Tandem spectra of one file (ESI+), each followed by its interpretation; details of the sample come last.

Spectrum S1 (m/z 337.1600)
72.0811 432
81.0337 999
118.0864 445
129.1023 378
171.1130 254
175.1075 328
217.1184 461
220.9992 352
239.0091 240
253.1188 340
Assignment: Ion C13H25N2O8+, likely [M+H]+ of C13H24N2O8; structure open. Class: Carboxylic acids and derivatives. It comes off at 0.4 min.
Assigned peaks: m/z 72.0811 C4H10N+; m/z 81.0337 C5H5O+; m/z 118.0864 C5H12NO2+; m/z 129.1023 C6H13N2O+; m/z 171.1130 C8H15N2O2+ (C5H10O6 lost); m/z 175.1075 C7H15N2O3+ (C6H10O5 lost); m/z 217.1184 C9H17N2O4+ (C4H8O4 lost); m/z 253.1188 C12H17N2O4+ (CH8O4 lost)

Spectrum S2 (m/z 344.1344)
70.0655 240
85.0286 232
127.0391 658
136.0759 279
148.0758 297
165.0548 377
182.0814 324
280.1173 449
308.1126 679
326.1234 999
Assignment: [M+H]+ of C15H21NO8; probably N-Fructosyl tyrosine, O=C(O)C(Cc1ccc(O)cc1)NCC1(O)OC(CO)C(O)C1O or a near isomer. Class: Carboxylic acids and derivatives. It comes off at 0.4 min.
Assigned peaks: m/z 70.0655 C4H8N+; m/z 85.0286 C4H5O2+; m/z 127.0391 C6H7O3+; m/z 136.0759 C8H10NO+; m/z 148.0758 C9H10NO+ (C6H12O7 lost); m/z 165.0548 C9H9O3+ (C6H13NO5 lost); m/z 182.0814 C9H12NO3+ (C6H10O5 lost); m/z 280.1173 C14H18NO5+ (CH2O2 + H2O lost); m/z 308.1126 C15H18NO6+ (2 H2O lost); m/z 326.1234 C15H20NO7+ (H2O lost)
Candidates for C15H21NO8 [M+H]+, with the chance of each: N-Fructosyl tyrosine, O=C(O)C(Cc1ccc(O)cc1)NCC1(O)OC(CO)C(O)C1O (0.14); N-(1-deoxy-fructopyranos-1-yl)-tyrosine betaine, O=C(O)C(Cc1ccc(O)cc1)NCC1(O)OCC(O)C(O)C1O (0.06); other (0.80)

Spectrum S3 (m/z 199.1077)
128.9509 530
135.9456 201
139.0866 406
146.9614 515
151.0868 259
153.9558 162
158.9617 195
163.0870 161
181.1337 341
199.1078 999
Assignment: Ion formula probably C9H15N2O3+. It comes off at 0.5 min.

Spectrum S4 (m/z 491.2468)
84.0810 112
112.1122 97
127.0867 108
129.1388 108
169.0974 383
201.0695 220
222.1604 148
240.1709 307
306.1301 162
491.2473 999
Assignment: Low-mass fragments fit 169.0974 C8H13N2O2+, 129.1388 C7H17N2+, 127.0867 C6H11N2O+, 112.1122 C7H14N+, 84.0810 C5H10N+. Often a marker: 84.0810 (lysine or pipecolate immonium); isomers are possible. It comes off at 0.4 min.

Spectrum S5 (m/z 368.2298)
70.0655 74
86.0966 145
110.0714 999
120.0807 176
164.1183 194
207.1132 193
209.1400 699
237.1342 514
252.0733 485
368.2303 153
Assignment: Ion C17H30N5O4+, likely [M+H]+ of C17H29N5O4; structure open. It comes off at 0.6 min.
Assigned peaks: m/z 70.0655 C4H8N+; m/z 86.0966 C5H12N+; m/z 110.0714 C5H8N3+; m/z 120.0807 C8H10N+; m/z 164.1183 C9H14N3+; m/z 207.1132 C11H15N2O2+ (C6H15N3O2 lost); m/z 209.1400 C10H17N4O+ (C7H13NO3 lost); m/z 237.1342 C11H17N4O2+ (C6H13NO2 lost); m/z 368.2303 C17H30N5O4+ (precursor)
Candidates for C17H29N5O4 [M+H]+, with the chance of each: CCC(C)C(NC(=O)C(NC(=O)C(N)Cc1cnc[nH]1)C(C)C)C(=O)O (0.17); CC(C)CC(NC(=O)C(NC(=O)C(N)Cc1cnc[nH]1)C(C)C)C(=O)O (0.06); other (0.77)

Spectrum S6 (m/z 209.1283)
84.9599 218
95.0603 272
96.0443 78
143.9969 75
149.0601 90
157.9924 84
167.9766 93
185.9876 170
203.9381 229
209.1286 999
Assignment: Ion formula probably C11H17N2O2+. It comes off at 1.2 min.

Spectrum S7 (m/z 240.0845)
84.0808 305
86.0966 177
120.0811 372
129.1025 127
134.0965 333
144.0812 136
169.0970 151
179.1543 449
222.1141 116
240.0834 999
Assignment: Composition C9H15NNaO5+; not identified further. Another ion of the same compound would help confirm this. It comes off at 0.6 min.

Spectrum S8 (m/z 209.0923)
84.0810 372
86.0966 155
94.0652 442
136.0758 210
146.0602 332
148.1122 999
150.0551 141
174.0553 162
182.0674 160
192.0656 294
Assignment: Composition C10H13N2O3+; not identified further. A better scan would help confirm this. It comes off at 0.5 min.
Assigned peaks: m/z 84.0810 C5H10N+ (C5H3NO3 lost); m/z 94.0652 C6H8N+ (C4H5NO3 lost); m/z 136.0758 C8H10NO+ (C2H3NO2 lost); m/z 146.0602 C9H8NO+ (CH5NO2 lost); m/z 150.0551 C8H8NO2+ (C2H5NO lost); m/z 174.0553 C10H8NO2+ (H2O + NH3 lost); m/z 192.0656 C10H10NO3+ (NH3 lost)

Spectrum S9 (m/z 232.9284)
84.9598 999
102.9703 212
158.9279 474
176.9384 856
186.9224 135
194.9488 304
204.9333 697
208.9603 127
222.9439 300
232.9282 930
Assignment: Likely inorganic or metal-containing ion. It comes off at 0.2 min.

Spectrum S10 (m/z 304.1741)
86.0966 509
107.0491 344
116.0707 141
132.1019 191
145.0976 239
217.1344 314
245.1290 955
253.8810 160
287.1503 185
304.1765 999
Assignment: Low-mass fragments fit 145.0976 C6H13N2O2+, 132.1019 C6H14NO2+, 116.0707 C5H10NO2+, 107.0491 C7H7O+, 86.0966 C5H12N+. Often a marker: 86.0966 (leucine or isoleucine immonium); isomers are possible. It comes off at 0.8 min.

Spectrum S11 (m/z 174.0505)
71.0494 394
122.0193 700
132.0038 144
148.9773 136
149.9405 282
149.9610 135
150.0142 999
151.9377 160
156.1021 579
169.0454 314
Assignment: Ion formula probably C5H8N3O4+. Some main peaks are unassigned, so the spectrum may be mixed. It comes off at 1.0 min.

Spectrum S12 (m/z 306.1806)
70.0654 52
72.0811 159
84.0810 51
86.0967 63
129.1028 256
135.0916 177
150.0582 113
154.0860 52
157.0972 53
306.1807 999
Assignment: Low-mass fragments fit 157.0972 C7H13N2O2+, 135.0916 C8H11N2+, 129.1028 C6H13N2O+, 86.0967 C5H12N+, 84.0810 C5H10N+, 72.0811 C4H10N+, 70.0654 C4H8N+. Often a marker: 86.0967 (leucine or isoleucine immonium), 84.0810 (lysine or pipecolate immonium), 70.0654 (proline immonium); isomers are possible. Formula candidates: C16H24N3O3+ (score 0.30, explains 71%). It comes off at 0.7 min.

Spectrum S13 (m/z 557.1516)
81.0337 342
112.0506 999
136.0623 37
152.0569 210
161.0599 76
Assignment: Low-mass fragments fit 112.0506 C4H6N3O+, 81.0337 C5H5O+. Formula candidates: C19H26N8O10P+ (score 0.19, explains 100%). It comes off at 0.5 min.

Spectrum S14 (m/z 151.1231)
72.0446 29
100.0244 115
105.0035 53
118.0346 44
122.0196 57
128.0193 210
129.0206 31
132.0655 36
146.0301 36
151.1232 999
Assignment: No confident match or formula. It comes off at 0.6 min.

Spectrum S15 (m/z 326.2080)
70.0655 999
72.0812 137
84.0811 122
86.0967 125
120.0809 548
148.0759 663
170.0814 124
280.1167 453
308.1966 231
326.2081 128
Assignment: Ion C16H28N3O4+, likely [M+H]+ of C16H27N3O4; structure open. A better scan would help confirm this. It comes off at 0.8 min.
Assigned peaks: m/z 70.0655 C4H8N+; m/z 72.0812 C4H10N+; m/z 84.0811 C5H10N+; m/z 86.0967 C5H12N+; m/z 120.0809 C8H10N+; m/z 148.0759 C9H10NO+ (C7H18N2O3 lost); m/z 170.0814 C8H12NO3+ (C8H16N2O lost); m/z 308.1966 C16H26N3O3+ (H2O lost); m/z 326.2081 C16H28N3O4+ (precursor)
Candidates for C16H27N3O4 [M+H]+, with the chance of each: Ile-Pro-Pro, CCC(C)C(N)C(=O)N1CCCC1C(=O)N1CCCC1C(=O)O (0.15); Leu-Pro-Pro, CC(C)CC(N)C(=O)N1CCCC1C(=O)N1CCCC1C(=O)O (0.09); Pro-Ile-Pro, CCC(C)C(NC(=O)C1CCCN1)C(=O)N1CCCC1C(=O)O (0.03); other (0.73)

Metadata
Sample origin: Rattus norvegicus
Instrument: maXis
Study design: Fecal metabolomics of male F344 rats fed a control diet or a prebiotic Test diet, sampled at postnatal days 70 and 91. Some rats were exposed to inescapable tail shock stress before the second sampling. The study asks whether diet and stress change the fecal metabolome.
Material: feces
Method: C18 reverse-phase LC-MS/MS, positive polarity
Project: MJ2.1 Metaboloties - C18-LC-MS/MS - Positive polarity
